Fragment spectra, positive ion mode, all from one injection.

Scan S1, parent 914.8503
(95.085, 26) C7H11+
(96.074, 23)
(109.101, 26) C8H13+
(125.054, 21)
(138.140, 25)
(184.068, 21)
(264.100, 23)
(312.255, 22)
(358.108, 23)
(412.322, 25)
(433.887, 24)
(512.387, 28)
(606.551, 39)
(607.554, 100)
(608.559, 51) C38H74NO4+
(610.573, 31) C38H76NO4+
(621.083, 24)
(628.533, 35)
(629.534, 75) C40H71NO4+•
(630.544, 71) C40H72NO4+
(675.821, 26)
(720.212, 28)
Interpretation: Ion formula probably C59H112NO5+. RT 72.3 min.

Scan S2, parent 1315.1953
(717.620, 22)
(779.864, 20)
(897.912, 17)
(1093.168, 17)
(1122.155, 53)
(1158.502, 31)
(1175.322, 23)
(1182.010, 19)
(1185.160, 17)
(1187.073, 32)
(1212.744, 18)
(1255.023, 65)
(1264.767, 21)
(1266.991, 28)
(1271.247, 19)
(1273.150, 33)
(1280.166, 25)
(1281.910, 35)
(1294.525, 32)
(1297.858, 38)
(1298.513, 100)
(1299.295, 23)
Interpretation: Ion formula probably C90H156NO4+. This ion alone may not settle the call. RT 71.9 min.

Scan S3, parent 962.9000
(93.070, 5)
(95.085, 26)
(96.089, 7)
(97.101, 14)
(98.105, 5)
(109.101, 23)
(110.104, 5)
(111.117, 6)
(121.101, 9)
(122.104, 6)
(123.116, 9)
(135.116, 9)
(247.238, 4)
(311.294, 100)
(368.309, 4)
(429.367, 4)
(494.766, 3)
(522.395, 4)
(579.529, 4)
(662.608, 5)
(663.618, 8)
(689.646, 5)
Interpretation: Ion formula probably C61H118NO6+. RT 72.7 min.

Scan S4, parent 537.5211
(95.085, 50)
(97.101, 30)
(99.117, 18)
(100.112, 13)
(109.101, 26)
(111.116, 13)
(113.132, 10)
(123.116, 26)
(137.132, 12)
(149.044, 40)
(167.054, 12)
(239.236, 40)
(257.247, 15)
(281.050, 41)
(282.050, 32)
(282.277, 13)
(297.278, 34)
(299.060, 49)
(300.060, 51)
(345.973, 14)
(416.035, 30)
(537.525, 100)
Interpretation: Fragments with one fitting formula: 149.044 C5H9O5+, 137.132 C10H17+, 123.116 C9H15+, 113.132 C8H17+, 111.116 C8H15+, 109.101 C8H13+, 100.112 C6H14N+, 99.117 C7H15+, 97.101 C7H13+, 95.085 C7H11+. RT 71.9 min.

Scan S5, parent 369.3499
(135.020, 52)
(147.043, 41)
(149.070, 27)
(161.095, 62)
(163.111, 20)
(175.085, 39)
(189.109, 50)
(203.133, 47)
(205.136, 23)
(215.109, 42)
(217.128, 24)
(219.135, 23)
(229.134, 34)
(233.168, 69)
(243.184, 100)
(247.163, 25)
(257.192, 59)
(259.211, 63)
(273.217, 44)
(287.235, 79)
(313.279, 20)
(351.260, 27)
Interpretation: Composition C27H45+; not identified further. A better scan would help confirm this. Much of the strong signal is not assigned to this ion. RT 72.3 min.

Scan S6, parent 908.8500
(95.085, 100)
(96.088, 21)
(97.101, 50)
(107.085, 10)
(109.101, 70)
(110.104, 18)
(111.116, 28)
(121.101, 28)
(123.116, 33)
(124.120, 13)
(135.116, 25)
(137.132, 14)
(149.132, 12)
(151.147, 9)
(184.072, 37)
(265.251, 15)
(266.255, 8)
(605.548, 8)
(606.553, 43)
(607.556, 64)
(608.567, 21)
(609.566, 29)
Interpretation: Fragments with one fitting formula: 151.147 C11H19+, 149.132 C11H17+, 137.132 C10H17+, 135.116 C10H15+, 123.116 C9H15+, 121.101 C9H13+, 111.116 C8H15+, 109.101 C8H13+, 107.085 C8H11+, 97.101 C7H13+, 95.085 C7H11+. RT 72.4 min.

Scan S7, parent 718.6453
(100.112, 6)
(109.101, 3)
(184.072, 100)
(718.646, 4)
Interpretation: Formula candidates: C42H89NO5P+ (47% of fragment height). Fragments with one fitting formula: 100.112 C6H14N+. RT 72.3 min.

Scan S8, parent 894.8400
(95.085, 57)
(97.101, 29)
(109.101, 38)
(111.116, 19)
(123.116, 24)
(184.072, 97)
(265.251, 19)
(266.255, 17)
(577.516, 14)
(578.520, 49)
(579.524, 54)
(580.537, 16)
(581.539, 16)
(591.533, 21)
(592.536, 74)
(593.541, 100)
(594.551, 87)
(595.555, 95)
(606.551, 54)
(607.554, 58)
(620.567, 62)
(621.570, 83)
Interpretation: Fragments with one fitting formula: 123.116 C9H15+, 111.116 C8H15+, 109.101 C8H13+, 97.101 C7H13+, 95.085 C7H11+. RT 71.8 min.

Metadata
Organism or sample type: Mus musculus
Mass spectrometer: LTQ Orbitrap Velos
Method: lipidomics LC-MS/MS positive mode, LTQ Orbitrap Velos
Time: 4 days
Material: lung
Project: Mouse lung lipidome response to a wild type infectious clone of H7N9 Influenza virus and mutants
